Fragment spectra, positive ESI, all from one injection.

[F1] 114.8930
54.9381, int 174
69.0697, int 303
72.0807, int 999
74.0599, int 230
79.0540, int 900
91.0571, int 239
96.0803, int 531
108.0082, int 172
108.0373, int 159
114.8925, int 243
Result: No annotation. Observed at 22 s.

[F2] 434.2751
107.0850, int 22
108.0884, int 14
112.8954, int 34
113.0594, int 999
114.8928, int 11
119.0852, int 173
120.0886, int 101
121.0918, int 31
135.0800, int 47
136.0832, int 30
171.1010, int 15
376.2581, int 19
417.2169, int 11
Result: Best ion formula, uncertain: C21H40NO8+. Confidence 0.51. Observed at 33 s.
Assigned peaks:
135.0800 = C9H11O+
119.0852 = C9H11+
113.0594 = C6H9O2+

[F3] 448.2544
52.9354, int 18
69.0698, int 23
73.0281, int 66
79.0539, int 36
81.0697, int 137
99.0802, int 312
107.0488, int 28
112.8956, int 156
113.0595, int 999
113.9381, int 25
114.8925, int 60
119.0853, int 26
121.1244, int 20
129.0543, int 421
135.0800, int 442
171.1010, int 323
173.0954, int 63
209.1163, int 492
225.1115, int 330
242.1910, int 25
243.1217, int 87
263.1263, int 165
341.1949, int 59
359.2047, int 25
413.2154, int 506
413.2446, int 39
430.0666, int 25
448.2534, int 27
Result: Best ion formula, uncertain: C21H38NO9+. This ion alone may not settle the call. Confidence 0.51. Observed at 33 s.
Assigned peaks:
448.2534 = precursor
341.1949 = C18H29O6+
225.1115 = C12H17O4+
209.1163 = C12H17O3+
173.0954 = C12H13O+
171.1010 = C9H15O3+
135.0800 = C9H11O+
129.0543 = C6H9O3+
113.0595 = C6H9O2+
99.0802 = C6H11O+
81.0697 = C6H9+
73.0281 = C3H5O2+

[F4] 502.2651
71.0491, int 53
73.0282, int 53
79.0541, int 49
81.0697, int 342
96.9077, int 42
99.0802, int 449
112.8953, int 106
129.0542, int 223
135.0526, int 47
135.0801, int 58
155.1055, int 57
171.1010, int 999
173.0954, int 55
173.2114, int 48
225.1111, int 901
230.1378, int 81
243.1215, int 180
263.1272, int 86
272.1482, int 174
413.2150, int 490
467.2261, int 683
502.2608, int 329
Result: C24H40NO10+; most likely C24H36O10 as [M+NH4]+. No structure assigned. Observed at 33 s.

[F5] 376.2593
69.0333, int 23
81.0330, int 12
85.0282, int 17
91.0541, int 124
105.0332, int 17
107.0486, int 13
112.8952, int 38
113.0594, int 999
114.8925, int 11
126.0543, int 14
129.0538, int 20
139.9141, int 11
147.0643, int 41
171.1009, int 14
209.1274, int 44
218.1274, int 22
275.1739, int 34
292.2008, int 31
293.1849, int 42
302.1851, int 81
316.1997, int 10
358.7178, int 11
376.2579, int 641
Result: Best ion formula, uncertain: C21H34N3O3+. Confidence 0.51. Observed at 34 s.
Assigned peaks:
376.2579 = precursor
113.0594 = C6H9O2+
91.0541 = C7H7+

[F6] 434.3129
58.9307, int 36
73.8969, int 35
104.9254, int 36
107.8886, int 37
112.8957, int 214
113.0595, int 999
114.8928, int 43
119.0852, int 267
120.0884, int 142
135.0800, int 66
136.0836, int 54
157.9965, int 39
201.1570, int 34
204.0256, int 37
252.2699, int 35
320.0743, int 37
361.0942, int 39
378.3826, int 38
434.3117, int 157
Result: By mass alone: 119.0852 C9H11+, 113.0595 C6H9O2+. Observed at 34 s.

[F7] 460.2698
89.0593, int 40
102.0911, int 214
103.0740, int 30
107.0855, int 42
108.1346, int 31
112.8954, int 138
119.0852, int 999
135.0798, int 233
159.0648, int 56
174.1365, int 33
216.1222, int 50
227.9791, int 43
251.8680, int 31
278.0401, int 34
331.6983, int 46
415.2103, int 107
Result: Best ion formula, uncertain: C26H38NO6+. This scan alone may not settle the call. Confidence 0.87. Observed at 35 s.
Assigned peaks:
415.2103 = C24H31O6+ (loss of C2H7N)
216.1222 = C10H18NO4+
159.0648 = C7H11O4+
135.0798 = C9H11O+
119.0852 = C9H11+
107.0855 = C8H11+
102.0911 = C5H12NO+

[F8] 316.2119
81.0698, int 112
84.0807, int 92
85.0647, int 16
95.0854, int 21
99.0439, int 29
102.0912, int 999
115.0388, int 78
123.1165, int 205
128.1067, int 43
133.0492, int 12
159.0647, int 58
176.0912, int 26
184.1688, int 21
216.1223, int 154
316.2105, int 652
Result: C16H30NO5+; most likely C16H29NO5 as [M+H]+. No structure assigned. Class: Fatty Acyls. Confidence 0.89. Observed at 35 s.
Assigned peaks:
316.2105 = precursor
216.1223 = C10H18NO4+
159.0647 = C7H11O4+
128.1067 = C7H14NO+
123.1165 = C9H15+
115.0388 = C5H7O3+
102.0912 = C5H12NO+
84.0807 = C5H10N+
81.0698 = C6H9+
Possible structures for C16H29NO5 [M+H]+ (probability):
COC(=O)CCC(=O)OCCN1C(C)(C)CC(O)CC1(C)C (11%)
CC1(C)CC(OC(=O)CCCC(=O)O)CC(C)(C)N1CCO (in silico) (3%)
COC(=O)CCC(=O)OC1CC(C)(C)N(CCO)C(C)(C)C1 (in silico) (3%)
none of these (83%)

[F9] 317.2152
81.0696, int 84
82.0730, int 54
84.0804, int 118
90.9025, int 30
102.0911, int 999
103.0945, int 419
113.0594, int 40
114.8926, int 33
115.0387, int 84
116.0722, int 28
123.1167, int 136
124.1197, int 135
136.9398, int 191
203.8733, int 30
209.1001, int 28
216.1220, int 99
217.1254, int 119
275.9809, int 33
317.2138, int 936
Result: C16H30NO5+; most likely C16H29NO5 as [M+H]+. No structure assigned. What was isolated is the M+1 isotope of that ion. Confidence 0.84. Observed at 36 s.

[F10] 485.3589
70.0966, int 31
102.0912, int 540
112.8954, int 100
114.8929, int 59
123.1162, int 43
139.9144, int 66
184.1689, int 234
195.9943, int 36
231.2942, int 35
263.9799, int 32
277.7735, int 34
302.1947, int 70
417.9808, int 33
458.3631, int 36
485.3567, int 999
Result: C26H49N2O6+; most likely C26H48N2O6 as [M+H]+. No structure assigned. This scan alone may not settle the call. Confidence 0.92. Observed at 38 s.
Assigned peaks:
485.3567 = precursor
184.1689 = C11H22NO+
123.1162 = C9H15+
102.0912 = C5H12NO+
Possible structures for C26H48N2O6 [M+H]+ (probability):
CC1(C)CC(OC(=O)CCC(=O)OC2CC(C)(C)N(CCO)C(C)(C)C2)CC(C)(C)N1CCO (44%)
CCON1C(C)(C)CC(OC(=O)CCC(=O)OC2CC(C)(C)N(OCC)C(C)(C)C2)CC1(C)C (5%)
none of these (51%)

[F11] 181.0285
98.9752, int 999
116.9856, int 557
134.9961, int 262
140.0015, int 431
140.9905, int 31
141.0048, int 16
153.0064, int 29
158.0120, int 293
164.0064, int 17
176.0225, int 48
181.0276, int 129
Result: Likely calcium adduct ion: CaC6H9N2O2+. Confidence 0.89. Observed at 41 s.

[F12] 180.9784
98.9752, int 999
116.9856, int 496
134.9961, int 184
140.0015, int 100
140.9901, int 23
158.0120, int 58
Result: Likely inorganic or metal-containing ion. Confidence 0.80. Observed at 45 s.

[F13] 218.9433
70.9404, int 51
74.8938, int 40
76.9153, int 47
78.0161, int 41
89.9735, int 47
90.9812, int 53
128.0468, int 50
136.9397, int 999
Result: Likely inorganic or metal-containing ion. Confidence 0.65. Observed at 48 s.

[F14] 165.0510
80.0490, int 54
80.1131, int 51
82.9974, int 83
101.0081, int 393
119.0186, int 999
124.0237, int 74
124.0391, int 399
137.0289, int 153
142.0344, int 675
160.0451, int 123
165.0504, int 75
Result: Likely magnesium adduct ion: MgC6H9N2O2+. Confidence 0.76. Observed at 50 s.

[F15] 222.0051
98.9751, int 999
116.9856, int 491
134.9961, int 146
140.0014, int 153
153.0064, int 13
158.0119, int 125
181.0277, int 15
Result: Likely calcium adduct ion: CaC6H9NO4Na+. Confidence 0.94. Observed at 54 s.

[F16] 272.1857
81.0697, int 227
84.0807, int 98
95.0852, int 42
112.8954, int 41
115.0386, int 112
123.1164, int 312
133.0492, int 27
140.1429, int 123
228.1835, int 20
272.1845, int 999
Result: Tentatively COC(=O)CCC(=O)OC1CC(C)(C)NC(C)(C)C1 or a related isomer (C14H25NO4, [M+H]+). Confidence 0.51. Observed at 65 s.
Assigned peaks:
272.1845 = precursor
140.1429 = C9H18N+
133.0492 = C5H9O4+
123.1164 = C9H15+
115.0386 = C5H7O3+
95.0852 = C7H11+
84.0807 = C5H10N+
81.0697 = C6H9+
Possible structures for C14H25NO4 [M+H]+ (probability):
COC(=O)CCC(=O)OC1CC(C)(C)NC(C)(C)C1 (38%)
CC1(C)CC(OC(=O)CCCC(=O)O)CC(C)(C)N1 (37%)
none of these (25%)

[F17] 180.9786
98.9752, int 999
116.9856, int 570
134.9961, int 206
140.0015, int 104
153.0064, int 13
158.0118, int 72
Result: Likely inorganic or metal-containing ion. Confidence 0.80. Observed at 66 s.

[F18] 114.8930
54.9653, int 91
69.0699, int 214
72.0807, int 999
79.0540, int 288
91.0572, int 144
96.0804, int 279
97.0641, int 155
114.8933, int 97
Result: Not annotated. Observed at 66 s.

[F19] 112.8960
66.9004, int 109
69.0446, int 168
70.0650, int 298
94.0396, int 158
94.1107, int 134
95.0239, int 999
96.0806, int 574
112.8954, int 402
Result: No confident match or formula. Observed at 67 s.

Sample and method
Instrument: Thermo Fusion
Sample metadata: material: metabolite standards; method: positive ion mode; run type: standard
Dataset: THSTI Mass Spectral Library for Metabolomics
